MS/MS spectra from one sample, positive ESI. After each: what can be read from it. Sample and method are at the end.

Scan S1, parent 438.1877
184.074 100 C5H15NO4P+
86.098 62 C5H12N+
125.001 62 C2H6O4P+
104.109 44 C5H14NO+
84.082 29 C5H10N+
110.073 28
84.046 19 C4H6NO+
98.985 15 H4O4P+
120.082 14 C8H10N+
79.056 12 C6H7+
438.187 10
127.034 9
111.078 7
95.051 7 C6H7O+
130.050 7 C5H8NO3+
156.077 6
129.106 6
185.097 6
Assignment: Tentatively the lipid LPC 10:3;O2 (C18H32NO9P, [M+H]+). Elutes at 2.2 min.

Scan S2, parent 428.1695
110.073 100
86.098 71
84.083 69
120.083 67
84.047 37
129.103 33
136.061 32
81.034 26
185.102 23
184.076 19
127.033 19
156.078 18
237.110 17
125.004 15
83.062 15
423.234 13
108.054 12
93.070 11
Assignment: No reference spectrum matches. No formula scored well. By mass alone: 120.083 C8H10N+, 86.098 C5H12N+, 84.083 C5H10N+, 84.047 C4H6NO+, 83.062 C4H7N2+. Elutes at 2.3 min.

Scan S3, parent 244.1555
85.030 100 C4H5O2+
84.083 11
86.099 10
185.082 8 C9H13O4+ (C3H9N lost)
127.033 7
95.086 7 C7H11+
86.034 6
138.056 5
174.078 5 C7H12NO4+ (C5H10 lost)
77.039 5 C6H5+
157.997 4
162.992 4
210.060 4
197.158 4
105.072 4
187.098 4
81.034 4
138.026 4
Assignment: Tentative composition C12H22NO4+. Elutes at 2.2 min.

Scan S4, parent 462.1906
76.023 100 C2H6NS+
84.046 79 C4H6NO+
179.050 48
86.099 40 C5H12N+
116.017 36 C4H6NOS+
162.023 35 C5H8NO3S+
130.051 34 C5H8NO3+
162.078 33 C6H12NO4+
308.091 30
252.072 28
125.030 26
177.034 22
136.064 21
120.083 18 C8H10N+
188.055 16
142.032 15 C6H8NOS+
85.042 15 C3H5N2O+
144.015 15 CH6NO7+
Assignment: Tentative composition C19H32N3O8S+. Class: Carboxylic acids and derivatives. Elutes at 2.3 min.

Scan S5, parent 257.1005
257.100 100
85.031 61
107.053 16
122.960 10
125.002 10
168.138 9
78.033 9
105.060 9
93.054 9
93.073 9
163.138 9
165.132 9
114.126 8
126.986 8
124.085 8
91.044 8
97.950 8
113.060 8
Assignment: Tentative composition C10H18NaO6+. Another ion of the same compound would help confirm this. Elutes at 2.3 min.

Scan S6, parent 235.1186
83.051 100 C5H7O+
155.072 98 C8H11O3+ (C2H8O3 lost)
111.046 91 C6H7O2+
173.084 69 C8H13O4+ (C2H6O2 lost)
101.062 65 C5H9O2+
129.053 18
95.049 18 C6H7O+
105.046 15
79.057 14
127.032 12
130.080 12
91.057 12
87.044 12 C4H7O2+
136.093 11
175.092 9
126.030 9
90.027 9
128.052 9
Assignment: Tentatively bis(2-hydroxyethyl) hexanedioate, O=C(CCCCC(=O)OCCO)OCCO (C10H18O6, [M+H]+). Class: Fatty Acyls. Elutes at 2.3 min.
Chance of each structure for C10H18O6 [M+H]+: bis(2-hydroxyethyl) hexanedioate, O=C(CCCCC(=O)OCCO)OCCO (65%); none of these (35%)

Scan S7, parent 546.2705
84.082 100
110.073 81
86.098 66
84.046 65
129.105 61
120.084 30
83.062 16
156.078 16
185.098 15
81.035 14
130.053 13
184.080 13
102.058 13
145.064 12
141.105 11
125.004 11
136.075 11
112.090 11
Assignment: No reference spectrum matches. No formula scored well. By mass alone: 141.105 C7H13N2O+, 86.098 C5H12N+, 84.082 C5H10N+, 84.046 C4H6NO+, 83.062 C4H7N2+. Elutes at 2.2 min.

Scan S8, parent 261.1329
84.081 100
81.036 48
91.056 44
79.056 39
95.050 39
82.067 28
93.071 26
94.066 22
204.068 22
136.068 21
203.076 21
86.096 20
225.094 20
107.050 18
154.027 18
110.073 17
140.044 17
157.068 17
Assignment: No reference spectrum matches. No formula scored well. By mass alone: 93.071 C7H9+, 91.056 C7H7+, 86.096 C5H12N+, 84.081 C5H10N+, 82.067 C5H8N+, 79.056 C6H7+. Elutes at 2.2 min.

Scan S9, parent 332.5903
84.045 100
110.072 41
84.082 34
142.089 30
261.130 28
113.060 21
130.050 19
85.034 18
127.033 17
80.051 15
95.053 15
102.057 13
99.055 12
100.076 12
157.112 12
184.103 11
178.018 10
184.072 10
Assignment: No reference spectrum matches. No formula scored well. By mass alone: 102.057 C4H8NO2+, 84.082 C5H10N+, 84.045 C4H6NO+, 80.051 C5H6N+. Elutes at 2.2 min.

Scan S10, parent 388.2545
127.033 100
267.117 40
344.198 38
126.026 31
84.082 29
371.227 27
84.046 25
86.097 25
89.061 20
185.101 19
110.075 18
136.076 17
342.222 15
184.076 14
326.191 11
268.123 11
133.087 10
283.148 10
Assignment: Ion formula C16H38NO9+; adduct and structure open. This scan alone may not settle the call. Elutes at 2.3 min.

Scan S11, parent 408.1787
184.076 100
86.098 88 C5H12N+
125.001 61 C2H6O4P+
104.108 33 C5H14NO+
84.083 32 C5H10N+
84.047 22
120.081 19 C8H10N+
98.985 18 H4O4P+
408.175 14
91.056 13 C7H7+
95.058 11
185.103 11
110.074 10
86.992 8
175.117 8
127.032 7
76.024 7
129.069 7
Assignment: Tentative composition C17H31NO8P+. Elutes at 2.3 min.

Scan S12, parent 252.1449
173.083 100 C8H13O4+ (C2H9NO2 lost)
83.051 90 C5H7O+
101.062 71 C5H9O2+
111.047 68 C6H7O2+
217.109 49 C10H17O5+ (H2O + NH3 lost)
155.071 45 C8H11O3+ (C2H11NO3 lost)
160.077 33
146.060 29
118.065 14
132.050 13
142.077 12
105.045 12
129.058 12
174.059 12
94.041 11
95.050 10 C6H7O+
112.047 10
218.109 10
Assignment: Tentative composition C10H22NO6+. Another ion of the same compound would help confirm this. Elutes at 2.3 min.

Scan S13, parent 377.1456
243.088 100
172.089 50 C10H10N3+
377.147 41 C17H21N4O6+ (precursor)
198.069 25 C11H8N3O+
216.079 20 C11H10N3O2+
184.078 18 C12H10NO+
79.057 15
170.071 14
200.088 13 C4H14N3O6+
120.083 12 C8H10N+
129.104 12 C6H13N2O+
86.099 11 C5H12N+
91.055 10 C7H7+
129.071 9 C10H9+
185.097 8 C13H13O+
197.103 8
263.141 8 C14H19N2O3+
103.056 8 C8H7+
Assignment: Likely Riboflavin, Cc1cc2nc3c(=O)[nH]c(=O)nc-3n(CC(O)C(O)C(O)CO)c2cc1C (C17H20N4O6, [M+H]+). Class: Pteridines and derivatives. Elutes at 2.3 min.
Chance of each structure for C17H20N4O6 [M+H]+: Riboflavin, Cc1cc2nc3c(=O)[nH]c(=O)nc-3n(CC(O)C(O)C(O)CO)c2cc1C (79%); Cc1cc2nc(-c3nnco3)c(=O)n(CC(O)C(O)C(O)CO)c2cc1C (7%); Cc1cc2nc3[nH]c(=O)n(CC(O)C(O)C(O)CO)c(=O)c3nc2cc1C (5%); none of these (9%)

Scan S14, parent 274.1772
132.078 100 C4H10N3O2+
90.056 88 C3H8NO2+
274.179 30 C12H24N3O4+ (precursor)
238.156 15 C12H20N3O2+ (2 H2O lost)
87.054 10
136.090 9
142.125 8 C8H16NO+
86.061 7 C4H8NO+
84.045 6 C4H6NO+
115.049 6
256.161 6
91.059 5
93.071 4 C7H9+
182.094 4
127.036 4
120.083 3
114.130 3
206.025 3
Assignment: Ion C12H24N3O4+, likely [M+H]+ of C12H23N3O4; structure open. Class: Carboxylic acids and derivatives. Elutes at 2.3 min.

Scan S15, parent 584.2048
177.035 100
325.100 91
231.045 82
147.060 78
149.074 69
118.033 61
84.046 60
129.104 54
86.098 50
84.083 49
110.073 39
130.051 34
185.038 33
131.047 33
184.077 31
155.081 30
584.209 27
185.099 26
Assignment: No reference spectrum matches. No formula scored well. By mass alone: 86.098 C5H12N+, 84.083 C5H10N+, 84.046 C4H6NO+. Elutes at 2.2 min.

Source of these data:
Source: Mus musculus
MS platform: maXis
Preparation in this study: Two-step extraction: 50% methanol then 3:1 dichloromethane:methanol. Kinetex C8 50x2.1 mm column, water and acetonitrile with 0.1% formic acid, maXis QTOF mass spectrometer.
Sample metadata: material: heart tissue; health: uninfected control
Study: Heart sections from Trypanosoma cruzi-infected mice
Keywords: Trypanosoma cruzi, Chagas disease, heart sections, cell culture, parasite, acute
